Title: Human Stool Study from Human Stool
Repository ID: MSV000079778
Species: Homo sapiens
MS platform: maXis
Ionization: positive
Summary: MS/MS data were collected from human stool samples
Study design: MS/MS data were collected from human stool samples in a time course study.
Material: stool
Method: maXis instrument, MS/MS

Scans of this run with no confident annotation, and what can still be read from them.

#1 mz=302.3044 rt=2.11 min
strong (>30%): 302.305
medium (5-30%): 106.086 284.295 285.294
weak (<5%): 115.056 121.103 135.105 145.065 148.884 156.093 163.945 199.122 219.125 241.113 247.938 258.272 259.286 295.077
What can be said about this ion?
Ion formula probably C18H40NO2+. Confidence 0.85.
Peak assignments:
106.086 C4H12NO2+
121.103 C9H13+
284.295 C18H38NO+ (H2O lost)
302.305 C18H40NO2+ precursor

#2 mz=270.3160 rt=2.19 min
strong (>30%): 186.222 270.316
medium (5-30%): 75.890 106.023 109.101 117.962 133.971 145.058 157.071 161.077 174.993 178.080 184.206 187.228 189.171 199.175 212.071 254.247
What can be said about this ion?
Ion formula probably C18H40N+.

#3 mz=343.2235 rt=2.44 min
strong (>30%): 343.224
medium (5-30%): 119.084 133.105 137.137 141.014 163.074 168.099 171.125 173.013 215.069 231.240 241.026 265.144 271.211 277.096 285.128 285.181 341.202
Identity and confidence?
Ion formula probably C20H32NaO3+. Some main peaks are unassigned, so the spectrum may be mixed.

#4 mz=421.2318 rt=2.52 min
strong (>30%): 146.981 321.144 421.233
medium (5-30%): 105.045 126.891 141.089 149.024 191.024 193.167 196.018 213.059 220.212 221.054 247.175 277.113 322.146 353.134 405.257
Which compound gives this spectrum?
[M+Na]+ of C18H39O7P; best candidate, uncertain: Tri(butoxyethyl)phosphate, CCCCOCCOP(=O)(OCCOCCCC)OCCOCCCC. Class: Organic phosphoric acids and derivatives. Confidence 0.62.
Chance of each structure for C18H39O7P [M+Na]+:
Tri(butoxyethyl)phosphate, CCCCOCCOP(=O)(OCCOCCCC)OCCOCCCC, p=0.66
none of these, p=0.34
Peak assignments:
146.981 C2H5NaO4P+
221.054 C6H15NaO5P+
321.144 C12H27NaO6P+
421.233 C18H39NaO7P+ precursor

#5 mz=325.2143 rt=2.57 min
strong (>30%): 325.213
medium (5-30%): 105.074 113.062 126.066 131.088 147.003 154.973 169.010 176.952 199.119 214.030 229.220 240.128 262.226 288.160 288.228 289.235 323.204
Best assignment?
The ion is C20H30NaO2+. Another ion of the same compound would help confirm this.

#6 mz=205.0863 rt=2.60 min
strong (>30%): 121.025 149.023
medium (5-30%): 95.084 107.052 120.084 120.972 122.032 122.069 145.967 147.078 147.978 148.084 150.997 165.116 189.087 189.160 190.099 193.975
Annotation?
Ion formula probably C12H13O3+.

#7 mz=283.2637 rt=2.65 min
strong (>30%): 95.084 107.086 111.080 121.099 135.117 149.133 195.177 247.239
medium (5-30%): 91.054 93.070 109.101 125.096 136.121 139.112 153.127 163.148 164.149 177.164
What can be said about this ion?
The ion is C18H35O2+. A better scan would help confirm this. Confidence 0.98.
Peak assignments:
91.054 C7H7+
93.070 C7H9+
95.084 C7H11+
107.086 C8H11+
109.101 C8H13+
111.080 C7H11O+
121.099 C9H13+
125.096 C8H13O+
135.117 C10H15+
139.112 C9H15O+
149.133 C11H17+
153.127 C10H17O+
195.177 C13H23O+ (C5H12O lost)

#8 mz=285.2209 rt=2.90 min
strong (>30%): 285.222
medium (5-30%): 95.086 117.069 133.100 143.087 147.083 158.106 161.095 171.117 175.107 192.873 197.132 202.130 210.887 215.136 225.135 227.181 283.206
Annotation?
Ion formula probably C20H29O+.

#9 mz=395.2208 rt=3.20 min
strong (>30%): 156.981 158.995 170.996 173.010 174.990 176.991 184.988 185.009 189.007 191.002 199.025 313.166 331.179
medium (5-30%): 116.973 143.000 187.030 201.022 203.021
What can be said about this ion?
Likely metal adduct ion. A better scan would help confirm this. Confidence 0.61.

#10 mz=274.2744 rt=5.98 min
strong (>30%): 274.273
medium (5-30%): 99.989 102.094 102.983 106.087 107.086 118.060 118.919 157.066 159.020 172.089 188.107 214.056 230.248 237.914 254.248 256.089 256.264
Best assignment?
Ion formula probably C16H36NO2+.

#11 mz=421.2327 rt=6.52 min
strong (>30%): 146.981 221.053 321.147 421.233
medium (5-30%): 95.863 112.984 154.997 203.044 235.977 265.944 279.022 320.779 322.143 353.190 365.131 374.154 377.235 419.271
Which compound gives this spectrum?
[M+Na]+ of C18H39O7P; best candidate, uncertain: Tri(butoxyethyl)phosphate, CCCCOCCOP(=O)(OCCOCCCC)OCCOCCCC.

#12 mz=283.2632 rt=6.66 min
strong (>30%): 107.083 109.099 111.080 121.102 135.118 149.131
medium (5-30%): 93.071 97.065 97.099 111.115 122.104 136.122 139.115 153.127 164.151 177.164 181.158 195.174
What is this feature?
The ion is C18H35O2+. A better scan would help confirm this. Confidence 0.91.
Peak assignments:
93.071 C7H9+
97.065 C6H9O+
111.080 C7H11O+
111.115 C8H15+
121.102 C9H13+
135.118 C10H15+
149.131 C11H17+
153.127 C10H17O+
181.158 C12H21O+
195.174 C13H23O+ (C5H12O lost)

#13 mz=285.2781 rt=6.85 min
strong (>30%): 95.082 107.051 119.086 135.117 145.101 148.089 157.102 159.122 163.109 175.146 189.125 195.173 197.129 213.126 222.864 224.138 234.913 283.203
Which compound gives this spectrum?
Ion formula probably C18H37O2+. A better scan would help confirm this. Some main peaks are unassigned, so the spectrum may be mixed.

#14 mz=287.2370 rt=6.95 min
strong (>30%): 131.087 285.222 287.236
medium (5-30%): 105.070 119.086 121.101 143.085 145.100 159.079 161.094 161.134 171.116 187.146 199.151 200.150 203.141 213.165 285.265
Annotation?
The ion is C20H31O+.

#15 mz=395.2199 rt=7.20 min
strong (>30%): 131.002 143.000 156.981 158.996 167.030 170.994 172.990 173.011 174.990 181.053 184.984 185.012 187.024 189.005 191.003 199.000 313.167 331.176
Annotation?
Likely metal adduct ion. A better scan would help confirm this. Confidence 0.59.

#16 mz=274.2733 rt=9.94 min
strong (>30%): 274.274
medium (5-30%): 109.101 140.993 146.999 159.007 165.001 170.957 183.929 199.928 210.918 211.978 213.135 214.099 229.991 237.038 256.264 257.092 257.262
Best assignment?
Ion formula probably C16H36NO2+.

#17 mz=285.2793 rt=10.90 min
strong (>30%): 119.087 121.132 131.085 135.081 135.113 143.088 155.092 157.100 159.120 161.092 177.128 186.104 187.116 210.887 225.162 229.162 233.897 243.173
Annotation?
Ion formula probably C18H37O2+. A better scan would help confirm this.

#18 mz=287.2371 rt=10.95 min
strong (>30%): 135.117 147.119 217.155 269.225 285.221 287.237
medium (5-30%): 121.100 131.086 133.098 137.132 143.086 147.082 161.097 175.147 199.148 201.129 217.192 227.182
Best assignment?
The ion is C20H31O+.

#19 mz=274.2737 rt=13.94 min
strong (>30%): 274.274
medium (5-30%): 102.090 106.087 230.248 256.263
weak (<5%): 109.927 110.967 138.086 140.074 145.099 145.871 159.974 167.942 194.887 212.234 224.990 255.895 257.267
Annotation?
Ion formula probably C16H36NO2+.

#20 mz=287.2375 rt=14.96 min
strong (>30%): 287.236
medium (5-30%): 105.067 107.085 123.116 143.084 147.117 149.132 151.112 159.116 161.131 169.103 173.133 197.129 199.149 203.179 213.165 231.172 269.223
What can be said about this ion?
The ion is C20H31O+. Confidence 0.97.
Peak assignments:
107.085 C8H11+
123.116 C9H15+
143.084 C11H11+
147.117 C11H15+
149.132 C11H17+
151.112 C10H15O+
159.116 C12H15+
161.131 C12H17+
173.133 C13H17+
199.149 C15H19+ (C5H12O lost)
203.179 C15H23+ (C5H8O lost)
213.165 C16H21+ (C4H10O lost)
231.172 C16H23O+ (C4H8 lost)
269.223 C20H29+ (H2O lost)
287.236 C20H31O+ precursor

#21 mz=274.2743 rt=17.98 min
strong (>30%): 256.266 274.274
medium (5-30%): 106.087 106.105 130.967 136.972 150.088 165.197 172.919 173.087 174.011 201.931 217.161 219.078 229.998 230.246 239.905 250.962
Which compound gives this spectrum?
Ion formula probably C16H36NO2+.

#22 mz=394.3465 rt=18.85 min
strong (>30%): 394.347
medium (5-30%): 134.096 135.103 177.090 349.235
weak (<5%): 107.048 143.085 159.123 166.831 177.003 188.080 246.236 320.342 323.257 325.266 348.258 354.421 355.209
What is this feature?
Ion formula probably C28H44N+. A better scan would help confirm this.

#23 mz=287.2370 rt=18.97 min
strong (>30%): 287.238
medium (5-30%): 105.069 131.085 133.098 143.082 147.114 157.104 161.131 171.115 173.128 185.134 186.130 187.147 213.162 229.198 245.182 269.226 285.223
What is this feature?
The ion is C20H31O+.
